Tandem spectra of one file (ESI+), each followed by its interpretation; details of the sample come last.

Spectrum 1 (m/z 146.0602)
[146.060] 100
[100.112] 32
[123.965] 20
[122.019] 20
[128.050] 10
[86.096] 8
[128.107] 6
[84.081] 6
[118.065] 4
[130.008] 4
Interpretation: The ion is C9H8NO+. A better scan would help confirm this. tR 147 s.

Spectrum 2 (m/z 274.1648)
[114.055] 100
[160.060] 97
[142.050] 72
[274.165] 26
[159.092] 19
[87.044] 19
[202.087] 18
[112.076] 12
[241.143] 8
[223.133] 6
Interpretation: Likely formula C13H23NO5 ([M+H]+, ion C13H24NO5+). tR 147 s.
Assigned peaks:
- 87.044: C4H7O2+
- 112.076: C6H10NO+
- 114.055: C5H8NO2+
- 142.050: C6H8NO3+
- 160.060: C6H10NO4+
- 274.165: C13H24NO5+ precursor

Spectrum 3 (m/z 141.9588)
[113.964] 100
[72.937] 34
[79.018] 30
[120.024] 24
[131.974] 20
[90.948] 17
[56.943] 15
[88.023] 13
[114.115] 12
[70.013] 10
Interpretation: Reads as iron adduct ion (FeC3H4NO2+). tR 148 s.

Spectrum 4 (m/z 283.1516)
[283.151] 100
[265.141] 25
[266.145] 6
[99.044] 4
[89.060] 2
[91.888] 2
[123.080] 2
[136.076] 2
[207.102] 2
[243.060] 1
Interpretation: Likely formula C13H24O5 ([M+Na]+, ion C13H24NaO5+). tR 148 s.
Assigned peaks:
- 89.060: C4H9O2+
- 99.044: C5H7O2+
- 123.080: C8H11O+
- 265.141: C13H22NaO4+ (loss of H2O)
- 283.151: C13H24NaO5+ precursor

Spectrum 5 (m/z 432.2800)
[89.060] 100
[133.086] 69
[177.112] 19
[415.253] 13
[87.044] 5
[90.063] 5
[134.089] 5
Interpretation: Likely Nonaethylene glycol, OCCOCCOCCOCCOCCOCCOCCOCCOCCO (C18H38O10, [M+NH4]+). tR 150 s.
Structure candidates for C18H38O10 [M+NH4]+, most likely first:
- Nonaethylene glycol, OCCOCCOCCOCCOCCOCCOCCOCCOCCO (0.88)
- other (0.12)
Assigned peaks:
- 87.044: C4H7O2+
- 89.060: C4H9O2+
- 133.086: C6H13O3+
- 177.112: C8H17O4+
- 415.253: C18H39O10+ (loss of NH3)

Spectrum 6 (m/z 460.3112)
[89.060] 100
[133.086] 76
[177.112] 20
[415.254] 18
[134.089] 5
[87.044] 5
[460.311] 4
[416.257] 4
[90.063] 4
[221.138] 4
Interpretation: Tentatively PEG-10EO, CCOCCOCCOCCOCCOCCOCCOCCOCCOCCO (C20H42O10, [M+NH4]+). tR 151 s.
Structure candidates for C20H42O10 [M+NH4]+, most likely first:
- PEG-10EO, CCOCCOCCOCCOCCOCCOCCOCCOCCOCCO (0.55)
- other (0.45)
Assigned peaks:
- 87.044: C4H7O2+
- 89.060: C4H9O2+
- 133.086: C6H13O3+
- 177.112: C8H17O4+
- 415.254: C18H39O10+ (loss of C2H7N)
- 460.311: C20H46NO10+ precursor

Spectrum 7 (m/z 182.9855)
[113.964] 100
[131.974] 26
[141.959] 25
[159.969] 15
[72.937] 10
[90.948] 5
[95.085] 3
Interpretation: Likely inorganic or metal-containing ion. tR 154 s.

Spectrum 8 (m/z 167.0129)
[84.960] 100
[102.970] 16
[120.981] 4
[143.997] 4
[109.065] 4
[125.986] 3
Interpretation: Likely inorganic or metal-containing ion. tR 154 s.

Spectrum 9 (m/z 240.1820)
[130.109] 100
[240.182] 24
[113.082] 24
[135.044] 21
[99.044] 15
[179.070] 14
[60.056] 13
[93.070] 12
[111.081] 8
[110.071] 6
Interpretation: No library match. Formula candidates: C11H22N5O+ 0.23. Low-mass fragments fit 113.082 C4H9N4+, 110.071 C5H8N3+. tR 154 s.

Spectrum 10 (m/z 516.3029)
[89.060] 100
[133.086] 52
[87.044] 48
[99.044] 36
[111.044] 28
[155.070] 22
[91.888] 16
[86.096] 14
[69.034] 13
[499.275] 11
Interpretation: Best ion formula, uncertain: C22H46NO12+. tR 155 s.
Structure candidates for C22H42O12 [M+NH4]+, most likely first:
- OCCOCCOCCOCCOC1COC2C(OCCOCCOCCOCCO)COC12 (0.28)
- O=C(CCCCC(=O)OCCOCCOCCOCCO)OCCOCCOCCOCCO (0.06)
- OCCOCCOCCOCCOCCOC1COC2C(OCCOCCOCCO)COC12 (in silico) (0.03)
- other (0.63)
Assigned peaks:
- 69.034: C4H5O+
- 87.044: C4H7O2+
- 89.060: C4H9O2+
- 99.044: C5H7O2+
- 111.044: C6H7O2+
- 133.086: C6H13O3+
- 155.070: C8H11O3+
- 499.275: C22H43O12+ (loss of NH3)

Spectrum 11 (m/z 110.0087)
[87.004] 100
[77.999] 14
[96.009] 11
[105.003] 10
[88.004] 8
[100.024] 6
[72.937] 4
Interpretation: Reads as magnesium adduct ion (MgC3H4NO2+). tR 155 s.

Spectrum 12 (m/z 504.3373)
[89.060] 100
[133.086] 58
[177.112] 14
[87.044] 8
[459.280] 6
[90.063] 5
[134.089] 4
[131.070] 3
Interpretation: Tentatively CCOCCOCCOCCOCCOCCOCCOCCOCCOCCOCCO (C22H46O11, [M+NH4]+). tR 156 s.
Structure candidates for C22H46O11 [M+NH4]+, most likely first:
- CCOCCOCCOCCOCCOCCOCCOCCOCCOCCOCCO (0.64)
- OCCOCCOCCOCCOCCCCOCCOCCOCCOCCOCCO (0.03)
- other (0.33)
Assigned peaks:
- 87.044: C4H7O2+
- 89.060: C4H9O2+
- 133.086: C6H13O3+
- 177.112: C8H17O4+
- 459.280: C20H43O11+ (loss of C2H7N)

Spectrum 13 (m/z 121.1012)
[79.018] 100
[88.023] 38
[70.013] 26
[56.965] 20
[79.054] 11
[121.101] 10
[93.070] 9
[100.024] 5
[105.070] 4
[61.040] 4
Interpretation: The ion is C9H13+. A better scan would help confirm this. Much of the strong signal is not assigned to this ion. tR 156 s.

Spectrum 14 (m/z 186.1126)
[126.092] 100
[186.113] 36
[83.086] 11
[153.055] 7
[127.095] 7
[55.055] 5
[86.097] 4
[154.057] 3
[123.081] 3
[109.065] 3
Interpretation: Likely formula C9H15NO3 ([M+H]+, ion C9H16NO3+). tR 157 s.
Assigned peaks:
- 55.055: C4H7+
- 83.086: C6H11+
- 126.092: C7H12NO+ (loss of C2H4O2)
- 186.113: C9H16NO3+ precursor

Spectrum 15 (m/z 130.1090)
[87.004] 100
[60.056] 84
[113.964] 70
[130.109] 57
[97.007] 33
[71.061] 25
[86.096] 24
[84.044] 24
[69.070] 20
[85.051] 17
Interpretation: Likely formula C4H11N5 ([M+H]+, ion C4H12N5+). Much of the strong signal is not assigned to this ion. tR 159 s.

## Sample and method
Source: Homo sapiens
MS platform: Q Exactive
Study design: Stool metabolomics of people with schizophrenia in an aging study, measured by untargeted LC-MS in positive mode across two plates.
Sample: material: stool; clinical group: schizophrenia; method: positive mode, Q Exactive
Project: Schizophrenia and aging study
